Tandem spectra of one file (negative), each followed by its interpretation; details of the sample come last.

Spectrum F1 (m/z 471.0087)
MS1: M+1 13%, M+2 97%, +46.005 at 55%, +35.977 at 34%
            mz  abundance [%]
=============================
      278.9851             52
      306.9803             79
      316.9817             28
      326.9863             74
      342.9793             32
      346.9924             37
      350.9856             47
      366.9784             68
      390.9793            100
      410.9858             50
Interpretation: Likely inorganic or metal-containing ion. Eluted at 10.6 min. Energy setting: 35.

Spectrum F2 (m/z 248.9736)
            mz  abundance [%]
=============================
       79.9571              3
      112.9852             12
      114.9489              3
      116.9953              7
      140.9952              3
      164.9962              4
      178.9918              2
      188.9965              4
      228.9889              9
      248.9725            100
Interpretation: Likely inorganic or metal-containing ion. A better scan would help confirm this. Eluted at 10.3 min. Energy setting: 35.

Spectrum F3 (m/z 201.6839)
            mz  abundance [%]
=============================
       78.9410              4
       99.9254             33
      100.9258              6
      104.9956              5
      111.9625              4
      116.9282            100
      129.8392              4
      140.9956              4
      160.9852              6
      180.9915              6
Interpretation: Likely inorganic or metal-containing ion. The spectrum may be mixed. Eluted at 9.6 min. Energy setting: 35.

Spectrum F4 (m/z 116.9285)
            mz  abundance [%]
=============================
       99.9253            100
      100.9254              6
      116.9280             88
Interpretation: Likely inorganic or metal-containing ion. A better scan would help confirm this. Eluted at 10.2 min. Energy setting: 35.

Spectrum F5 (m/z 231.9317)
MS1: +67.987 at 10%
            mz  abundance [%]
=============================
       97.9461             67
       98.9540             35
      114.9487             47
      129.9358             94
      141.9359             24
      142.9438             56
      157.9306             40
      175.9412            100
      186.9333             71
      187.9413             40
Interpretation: Likely inorganic or metal-containing ion. Eluted at 9.9 min. Energy setting: 35.

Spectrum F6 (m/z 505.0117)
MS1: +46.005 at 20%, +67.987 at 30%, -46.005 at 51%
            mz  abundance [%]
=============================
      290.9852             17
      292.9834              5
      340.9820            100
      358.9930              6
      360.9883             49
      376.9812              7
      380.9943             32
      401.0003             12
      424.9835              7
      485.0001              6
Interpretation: Likely inorganic or metal-containing ion. Eluted at 10.4 min. Energy setting: 35.

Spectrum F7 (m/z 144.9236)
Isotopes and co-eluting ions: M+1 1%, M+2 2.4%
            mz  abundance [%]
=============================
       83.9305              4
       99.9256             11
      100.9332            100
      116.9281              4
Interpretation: Likely inorganic or metal-containing ion. Eluted at 10.2 min. Energy setting: 35.

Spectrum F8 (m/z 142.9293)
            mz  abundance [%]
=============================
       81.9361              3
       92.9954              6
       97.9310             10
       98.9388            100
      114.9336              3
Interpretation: Likely inorganic or metal-containing ion. Eluted at 10.2 min. Energy setting: 35.

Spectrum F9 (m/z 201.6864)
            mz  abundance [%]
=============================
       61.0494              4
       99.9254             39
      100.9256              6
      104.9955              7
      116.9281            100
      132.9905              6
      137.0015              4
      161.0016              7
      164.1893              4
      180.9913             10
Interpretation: Likely inorganic or metal-containing ion. The spectrum may be mixed. Eluted at 9.9 min. Energy setting: 35.

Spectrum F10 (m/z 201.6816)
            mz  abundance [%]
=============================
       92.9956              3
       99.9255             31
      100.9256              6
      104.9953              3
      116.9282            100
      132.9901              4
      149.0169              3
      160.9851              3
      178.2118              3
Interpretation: Likely inorganic or metal-containing ion. The spectrum may be mixed. Eluted at 11.0 min. Energy setting: 35.

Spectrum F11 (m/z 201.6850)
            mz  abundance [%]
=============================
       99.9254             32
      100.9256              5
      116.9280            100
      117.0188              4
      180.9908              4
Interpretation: Likely inorganic or metal-containing ion. The spectrum may be mixed. Eluted at 10.8 min. Energy setting: 35.

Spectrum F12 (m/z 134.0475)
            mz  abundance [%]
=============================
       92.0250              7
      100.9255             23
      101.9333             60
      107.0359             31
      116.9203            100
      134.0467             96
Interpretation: Ion formula C5H4N5-; adduct and structure open. Much of the strong signal is not assigned to this ion. The spectrum may be mixed. Eluted at 10.7 min. Energy setting: 35.

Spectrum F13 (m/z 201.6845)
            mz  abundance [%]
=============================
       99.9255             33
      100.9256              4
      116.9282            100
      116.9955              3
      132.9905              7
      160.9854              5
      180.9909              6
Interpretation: Likely inorganic or metal-containing ion. The spectrum may be mixed. Eluted at 10.4 min. Energy setting: 35.

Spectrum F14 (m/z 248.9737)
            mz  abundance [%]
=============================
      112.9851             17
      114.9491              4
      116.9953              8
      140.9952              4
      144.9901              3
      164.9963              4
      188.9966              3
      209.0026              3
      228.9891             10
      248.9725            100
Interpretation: Likely inorganic or metal-containing ion. A better scan would help confirm this. Eluted at 10.7 min. Energy setting: 35.

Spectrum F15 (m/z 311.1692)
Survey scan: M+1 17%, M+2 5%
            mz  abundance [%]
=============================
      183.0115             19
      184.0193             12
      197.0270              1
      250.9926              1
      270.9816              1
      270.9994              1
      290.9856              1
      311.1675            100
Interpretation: Likely formula C17H28O3S ([M-H]-, ion C17H27O3S-). Class: Benzene and substituted derivatives. Eluted at 10.2 min. Energy setting: 35.
Peaks: 311.1675: C17H27O3S- (precursor); 197.0270: C9H9O3S-; 184.0193: C8H8O3S-•; 183.0115: C8H7O3S-
Possible structures for C17H28O3S [M-H]- (probability): 4-undecan-2-ylbenzenesulfonic acid, CCCCCCCCCC(C)c1ccc(S(=O)(=O)O)cc1 0.19; not listed 0.81

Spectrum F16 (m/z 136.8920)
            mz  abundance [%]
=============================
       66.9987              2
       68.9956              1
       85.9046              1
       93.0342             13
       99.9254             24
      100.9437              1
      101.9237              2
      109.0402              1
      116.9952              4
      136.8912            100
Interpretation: Likely inorganic or metal-containing ion. A better scan would help confirm this. Eluted at 10.6 min. Energy setting: 35.

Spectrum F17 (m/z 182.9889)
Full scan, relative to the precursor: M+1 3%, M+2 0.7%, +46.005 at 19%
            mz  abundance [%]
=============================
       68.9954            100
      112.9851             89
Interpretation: Ion formula C3HF6O2-; adduct and structure open. Eluted at 10.1 min. Energy setting: 35.
Peaks: 112.9851: C2F3O2- (loss of CHF3); 68.9954: CF3-

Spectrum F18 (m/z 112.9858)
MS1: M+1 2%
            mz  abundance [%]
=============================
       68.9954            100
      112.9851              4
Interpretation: [M-H]- of C2HF3O2, probably Trifluoroacetic acid, O=C(O)C(F)(F)F. Class: Carboxylic acids and derivatives. A better scan would help confirm this. Eluted at 10.6 min. Energy setting: 35.
Peaks: 112.9851: C2F3O2- (precursor); 68.9954: CF3- (loss of CO2)
Possible structures for C2HF3O2 [M-H]- (probability): Trifluoroacetic acid, O=C(O)C(F)(F)F 0.77; not listed 0.23

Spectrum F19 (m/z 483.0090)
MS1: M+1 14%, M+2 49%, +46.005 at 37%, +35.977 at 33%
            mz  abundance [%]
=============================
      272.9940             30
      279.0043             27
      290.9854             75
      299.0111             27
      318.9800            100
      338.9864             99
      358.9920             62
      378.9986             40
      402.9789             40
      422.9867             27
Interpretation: Mass differences fit C2H4O2 to 422.9867. No formula scored well. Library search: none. Eluted at 10.4 min. Energy setting: 35.

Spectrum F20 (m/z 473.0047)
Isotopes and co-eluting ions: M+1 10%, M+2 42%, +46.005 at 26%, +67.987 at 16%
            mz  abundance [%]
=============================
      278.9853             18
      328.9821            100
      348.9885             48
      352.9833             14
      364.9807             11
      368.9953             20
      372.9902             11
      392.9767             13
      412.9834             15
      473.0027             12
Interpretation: Likely metal adduct ion. Eluted at 10.0 min. Energy setting: 35.

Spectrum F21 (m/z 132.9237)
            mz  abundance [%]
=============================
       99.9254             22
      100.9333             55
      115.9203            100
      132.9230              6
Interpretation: Likely inorganic or metal-containing ion. Eluted at 10.6 min. Energy setting: 35.

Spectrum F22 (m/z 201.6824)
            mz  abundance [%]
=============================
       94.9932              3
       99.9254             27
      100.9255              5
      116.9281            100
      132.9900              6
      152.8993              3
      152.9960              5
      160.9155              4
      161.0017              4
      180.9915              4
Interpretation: Likely inorganic or metal-containing ion. The spectrum may be mixed. Eluted at 10.2 min. Energy setting: 35.

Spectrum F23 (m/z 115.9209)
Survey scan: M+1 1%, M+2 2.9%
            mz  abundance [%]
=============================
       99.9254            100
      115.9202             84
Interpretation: Likely inorganic or metal-containing ion. A better scan would help confirm this. Eluted at 9.8 min. Energy setting: 35.

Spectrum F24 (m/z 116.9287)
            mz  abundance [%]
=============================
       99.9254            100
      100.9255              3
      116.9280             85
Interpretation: Likely inorganic or metal-containing ion. A better scan would help confirm this. Eluted at 9.7 min. Energy setting: 35.

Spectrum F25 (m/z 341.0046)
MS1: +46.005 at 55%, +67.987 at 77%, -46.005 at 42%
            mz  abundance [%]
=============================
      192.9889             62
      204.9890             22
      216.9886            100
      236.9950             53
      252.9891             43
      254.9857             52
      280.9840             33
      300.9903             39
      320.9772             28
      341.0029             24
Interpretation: Best ion formula, uncertain: C14H8F3N2OS2-. Eluted at 10.1 min. Energy setting: 35.
Peaks: 341.0029: C14H8F3N2OS2- (precursor); 254.9857: C10H5F2N2S2- (loss of C4H3FO); 236.9950: C10H6FN2S2-; 192.9889: C8H5N2S2-

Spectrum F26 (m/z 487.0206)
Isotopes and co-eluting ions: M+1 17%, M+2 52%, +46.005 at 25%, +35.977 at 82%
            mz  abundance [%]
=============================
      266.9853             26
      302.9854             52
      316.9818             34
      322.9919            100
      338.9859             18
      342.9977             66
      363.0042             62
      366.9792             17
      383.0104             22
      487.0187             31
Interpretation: Likely metal adduct ion. Eluted at 10.5 min. Energy setting: 35.

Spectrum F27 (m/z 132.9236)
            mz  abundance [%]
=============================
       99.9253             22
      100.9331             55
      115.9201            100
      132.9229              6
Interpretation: Likely inorganic or metal-containing ion. Eluted at 10.2 min. Energy setting: 35.

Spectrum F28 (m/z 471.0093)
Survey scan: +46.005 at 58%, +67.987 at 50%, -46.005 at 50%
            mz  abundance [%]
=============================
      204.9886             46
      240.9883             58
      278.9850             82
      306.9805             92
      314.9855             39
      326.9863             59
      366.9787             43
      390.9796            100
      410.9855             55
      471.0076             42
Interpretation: Likely inorganic or metal-containing ion. A better scan would help confirm this. Eluted at 10.9 min. Energy setting: 35.

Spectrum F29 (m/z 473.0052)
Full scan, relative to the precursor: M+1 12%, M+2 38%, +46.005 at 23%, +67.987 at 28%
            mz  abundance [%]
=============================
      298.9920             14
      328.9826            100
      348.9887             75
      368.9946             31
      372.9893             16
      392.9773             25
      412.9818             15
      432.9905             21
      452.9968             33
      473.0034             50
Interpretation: Likely metal adduct ion. Eluted at 10.7 min. Energy setting: 35.

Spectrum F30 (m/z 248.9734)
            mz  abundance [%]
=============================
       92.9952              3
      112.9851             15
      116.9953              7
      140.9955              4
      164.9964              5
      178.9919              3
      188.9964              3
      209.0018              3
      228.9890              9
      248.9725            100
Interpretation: Likely inorganic or metal-containing ion. A better scan would help confirm this. Eluted at 10.0 min. Energy setting: 35.

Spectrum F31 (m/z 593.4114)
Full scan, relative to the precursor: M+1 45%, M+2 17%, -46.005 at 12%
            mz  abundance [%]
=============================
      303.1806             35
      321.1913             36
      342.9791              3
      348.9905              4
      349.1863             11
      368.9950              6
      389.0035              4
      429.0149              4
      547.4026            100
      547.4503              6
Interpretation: Mass differences fit CH2O2 to 547.4026. Tentative formulas, best first: C31H61O8S- (46% of fragment height). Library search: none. Eluted at 10.6 min. Energy setting: 35.

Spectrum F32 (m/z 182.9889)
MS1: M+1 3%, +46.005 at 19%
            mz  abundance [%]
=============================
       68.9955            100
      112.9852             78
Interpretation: Ion formula C3HF6O2-; adduct and structure open. Eluted at 11.2 min. Energy setting: 35.
Peaks: 112.9852: C2F3O2- (loss of CHF3); 68.9955: CF3-

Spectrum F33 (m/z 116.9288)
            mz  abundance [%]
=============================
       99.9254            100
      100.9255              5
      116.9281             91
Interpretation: Likely inorganic or metal-containing ion. A better scan would help confirm this. Eluted at 10.7 min. Energy setting: 35.

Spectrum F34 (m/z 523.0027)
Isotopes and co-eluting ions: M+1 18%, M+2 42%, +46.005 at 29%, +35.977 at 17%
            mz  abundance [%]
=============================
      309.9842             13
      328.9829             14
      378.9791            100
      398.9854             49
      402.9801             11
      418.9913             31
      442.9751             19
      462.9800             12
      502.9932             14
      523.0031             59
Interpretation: Mass differences fit HF to 502.9932, C2H4O2 to 462.9800. No formula scored well. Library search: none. Eluted at 10.9 min. Energy setting: 35.

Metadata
Organism: Homo sapiens
Instrument: Thermo Orbitrap Fusion Lumos Tribrid
Method: reversed-phase negative mode
Clinical group: leukemia
Material: pre-infusion CD19 CAR-T cells
Run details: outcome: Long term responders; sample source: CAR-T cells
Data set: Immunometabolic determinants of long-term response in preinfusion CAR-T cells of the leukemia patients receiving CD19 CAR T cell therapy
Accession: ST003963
